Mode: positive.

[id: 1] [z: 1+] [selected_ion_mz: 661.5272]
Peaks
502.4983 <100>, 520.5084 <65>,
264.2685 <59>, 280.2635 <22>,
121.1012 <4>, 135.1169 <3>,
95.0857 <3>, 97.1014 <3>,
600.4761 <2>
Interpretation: Probably PE-Cer 34:1;O2, C36H73N2O6P, as [M+H]+. Estimated probability 0.83. Elutes at 49.2 min.
Peak assignments: 264.2685: C18H34N+ | 280.2635: C18H34NO+ | 502.4983: C34H64NO+ loss of C2H10NO5P | 520.5084: C34H66NO2+ loss of C2H8NO4P

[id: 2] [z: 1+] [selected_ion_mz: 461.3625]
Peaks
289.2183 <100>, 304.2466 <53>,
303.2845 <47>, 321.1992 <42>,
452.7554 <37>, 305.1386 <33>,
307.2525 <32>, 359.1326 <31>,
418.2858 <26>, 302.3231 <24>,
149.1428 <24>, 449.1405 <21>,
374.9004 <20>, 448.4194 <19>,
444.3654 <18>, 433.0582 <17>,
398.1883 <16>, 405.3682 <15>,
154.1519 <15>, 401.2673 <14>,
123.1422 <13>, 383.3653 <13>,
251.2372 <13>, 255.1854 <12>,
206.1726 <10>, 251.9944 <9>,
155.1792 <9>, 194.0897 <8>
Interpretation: Ion formula C29H49O4+; adduct and structure open. A better scan would help confirm this. Elutes at 49.3 min.

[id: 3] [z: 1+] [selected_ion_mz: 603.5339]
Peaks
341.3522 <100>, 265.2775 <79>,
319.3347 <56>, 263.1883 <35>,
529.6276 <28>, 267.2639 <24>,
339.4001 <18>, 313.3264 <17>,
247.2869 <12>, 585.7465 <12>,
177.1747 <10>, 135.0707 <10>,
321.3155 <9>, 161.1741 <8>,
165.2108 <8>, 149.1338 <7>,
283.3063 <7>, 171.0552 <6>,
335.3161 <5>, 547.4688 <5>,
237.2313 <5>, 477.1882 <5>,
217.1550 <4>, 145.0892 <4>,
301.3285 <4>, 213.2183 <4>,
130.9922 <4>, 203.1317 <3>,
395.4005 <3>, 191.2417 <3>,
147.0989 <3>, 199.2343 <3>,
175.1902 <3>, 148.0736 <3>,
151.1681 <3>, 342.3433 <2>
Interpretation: Ion formula C39H71O4+; adduct and structure open. A better scan would help confirm this. Elutes at 49.3 min.

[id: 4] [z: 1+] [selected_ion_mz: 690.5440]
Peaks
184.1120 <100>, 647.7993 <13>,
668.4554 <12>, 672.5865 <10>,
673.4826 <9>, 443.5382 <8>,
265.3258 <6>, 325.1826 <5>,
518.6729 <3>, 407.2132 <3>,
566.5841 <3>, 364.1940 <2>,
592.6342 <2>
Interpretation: Tentative composition C38H77NO7P+. Estimated probability 0.65. Elutes at 49.5 min.
Peak assignments: 184.1120: C13H14N+

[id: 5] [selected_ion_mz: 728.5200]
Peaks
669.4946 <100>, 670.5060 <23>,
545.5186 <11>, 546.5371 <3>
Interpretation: Ion formula C38H76NNaO8P+; adduct and structure open. A better scan would help confirm this. Much of the strong signal is not assigned to this ion. Elutes at 49.6 min.

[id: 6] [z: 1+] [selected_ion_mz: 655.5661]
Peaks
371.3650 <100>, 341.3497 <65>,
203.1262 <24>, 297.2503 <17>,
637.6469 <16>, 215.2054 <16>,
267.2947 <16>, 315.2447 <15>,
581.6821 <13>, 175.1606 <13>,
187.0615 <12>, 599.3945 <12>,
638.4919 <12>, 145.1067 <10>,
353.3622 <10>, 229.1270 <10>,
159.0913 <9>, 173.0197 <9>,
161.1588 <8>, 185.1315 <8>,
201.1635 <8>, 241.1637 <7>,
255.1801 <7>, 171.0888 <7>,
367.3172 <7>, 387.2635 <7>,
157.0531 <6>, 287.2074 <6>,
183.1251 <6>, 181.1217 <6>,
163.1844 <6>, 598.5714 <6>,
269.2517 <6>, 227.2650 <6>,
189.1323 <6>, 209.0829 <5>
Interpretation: Ion formula C43H75O4+; adduct and structure open. A better scan would help confirm this. Elutes at 49.7 min.

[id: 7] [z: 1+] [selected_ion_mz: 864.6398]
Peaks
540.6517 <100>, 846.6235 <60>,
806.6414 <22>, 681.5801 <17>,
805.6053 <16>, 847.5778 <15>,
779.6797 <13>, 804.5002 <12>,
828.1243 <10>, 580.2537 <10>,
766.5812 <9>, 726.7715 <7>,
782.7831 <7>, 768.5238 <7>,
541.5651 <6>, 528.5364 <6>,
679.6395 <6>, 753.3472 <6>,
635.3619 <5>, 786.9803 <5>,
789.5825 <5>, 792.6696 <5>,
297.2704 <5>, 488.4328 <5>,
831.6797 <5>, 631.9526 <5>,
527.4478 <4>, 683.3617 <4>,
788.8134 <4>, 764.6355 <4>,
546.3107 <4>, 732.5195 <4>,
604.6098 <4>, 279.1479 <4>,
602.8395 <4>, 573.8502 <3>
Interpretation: Tentative composition C46H90NO13+. A better scan would help confirm this. Elutes at 49.7 min.

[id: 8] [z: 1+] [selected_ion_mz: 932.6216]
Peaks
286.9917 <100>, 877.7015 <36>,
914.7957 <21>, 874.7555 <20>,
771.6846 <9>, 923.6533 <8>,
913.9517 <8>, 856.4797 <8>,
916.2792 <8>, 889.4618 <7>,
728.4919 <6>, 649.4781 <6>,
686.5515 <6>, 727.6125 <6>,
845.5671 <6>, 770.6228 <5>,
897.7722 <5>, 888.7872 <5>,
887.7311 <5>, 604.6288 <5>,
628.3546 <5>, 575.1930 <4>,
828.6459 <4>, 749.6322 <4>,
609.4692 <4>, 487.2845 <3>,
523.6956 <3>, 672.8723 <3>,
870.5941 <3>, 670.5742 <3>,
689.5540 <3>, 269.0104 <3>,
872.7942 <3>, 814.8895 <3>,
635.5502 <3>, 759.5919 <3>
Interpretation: Tentative composition C49H91NO13P+. Estimated probability 0.56. Elutes at 49.7 min.
Peak assignments: 286.9917: C9H5NO10+• | 649.4781: C35H70O8P+ | 727.6125: C47H84O3P+

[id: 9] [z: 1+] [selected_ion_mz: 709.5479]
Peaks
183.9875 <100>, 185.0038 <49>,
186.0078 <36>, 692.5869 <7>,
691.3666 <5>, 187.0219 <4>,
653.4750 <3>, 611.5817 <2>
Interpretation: Tentative formulas, best first: C37H78N2O8P+, score 0.15. Elutes at 49.7 min.

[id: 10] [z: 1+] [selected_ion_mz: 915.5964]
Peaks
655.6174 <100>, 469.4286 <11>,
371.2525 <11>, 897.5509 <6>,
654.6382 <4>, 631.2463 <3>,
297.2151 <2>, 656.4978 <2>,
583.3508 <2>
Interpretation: Likely formula C49H87O13P ([M+H]+, ion C49H88O13P+). A better scan would help confirm this. Estimated probability 0.75. Elutes at 49.8 min.

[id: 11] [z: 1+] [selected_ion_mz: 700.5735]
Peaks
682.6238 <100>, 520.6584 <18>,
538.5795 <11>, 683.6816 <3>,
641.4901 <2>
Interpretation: Ion formula C40H78NO8+; adduct and structure open. A better scan would help confirm this. Much of the strong signal is not assigned to this ion. Elutes at 49.8 min.

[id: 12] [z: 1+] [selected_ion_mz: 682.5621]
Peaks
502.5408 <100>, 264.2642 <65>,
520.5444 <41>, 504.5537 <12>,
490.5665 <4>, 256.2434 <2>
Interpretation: Ion formula C40H76NO7+; adduct and structure open. A better scan would help confirm this. Elutes at 49.8 min.

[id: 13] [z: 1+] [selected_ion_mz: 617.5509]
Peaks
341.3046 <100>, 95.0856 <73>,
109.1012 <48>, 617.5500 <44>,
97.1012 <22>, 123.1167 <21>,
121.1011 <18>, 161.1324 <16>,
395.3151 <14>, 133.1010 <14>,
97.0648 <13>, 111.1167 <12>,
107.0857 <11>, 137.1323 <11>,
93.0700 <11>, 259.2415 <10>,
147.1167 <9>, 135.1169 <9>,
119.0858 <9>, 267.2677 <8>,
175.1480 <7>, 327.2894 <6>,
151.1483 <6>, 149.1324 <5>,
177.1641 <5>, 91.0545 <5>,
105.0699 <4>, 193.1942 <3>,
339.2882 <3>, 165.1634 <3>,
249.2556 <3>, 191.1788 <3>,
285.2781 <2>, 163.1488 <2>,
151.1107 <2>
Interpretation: Tentative composition C40H73O4+. Elutes at 49.9 min.
Peak assignments: 91.0545: C7H7+ | 93.0700: C7H9+ | 95.0856: C7H11+ | 97.0648: C6H9O+ | 97.1012: C7H13+ | 107.0857: C8H11+ | 109.1012: C8H13+ | 111.1167: C8H15+ | 119.0858: C9H11+ | 121.1011: C9H13+ | 123.1167: C9H15+ | 133.1010: C10H13+ | 135.1169: C10H15+ | 137.1323: C10H17+ | 147.1167: C11H15+ | 149.1324: C11H17+ | 151.1483: C11H19+ | 161.1324: C12H17+ | 175.1480: C13H19+ | 177.1641: C13H21+ | 259.2415: C19H31+ | 267.2677: C18H35O+ | 327.2894: C20H39O3+ | 341.3046: C21H41O3+ | 395.3151: C24H43O4+ | 617.5500: C40H73O4+ (precursor)

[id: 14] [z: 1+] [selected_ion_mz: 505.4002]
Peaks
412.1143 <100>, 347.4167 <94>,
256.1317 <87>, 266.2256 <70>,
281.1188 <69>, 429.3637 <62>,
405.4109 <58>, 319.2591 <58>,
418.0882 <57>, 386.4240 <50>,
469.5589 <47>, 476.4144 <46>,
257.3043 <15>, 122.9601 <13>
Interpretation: Tentative composition C30H53N2O4+. A better scan would help confirm this. Elutes at 50.0 min.

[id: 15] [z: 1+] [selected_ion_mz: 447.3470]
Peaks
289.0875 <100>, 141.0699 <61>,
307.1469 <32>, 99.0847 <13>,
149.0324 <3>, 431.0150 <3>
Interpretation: Tentative composition C28H47O4+. A better scan would help confirm this. Much of the strong signal is not assigned to this ion. Elutes at 50.1 min.

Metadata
Species: Homo sapiens
Instrument: LTQ Orbitrap Velos
Sample: method: lipidomics LC-MS/MS, positive mode, C18 column, LTQ Orbitrap Velos; extract: MPLEx chloroform/methanol, organic phase (lipids); strain: Calu-3; material: cultured lung cells, lipid extract; time: 48 h; treatment: pandemic H1N1 influenza virus (Cal04)
Project: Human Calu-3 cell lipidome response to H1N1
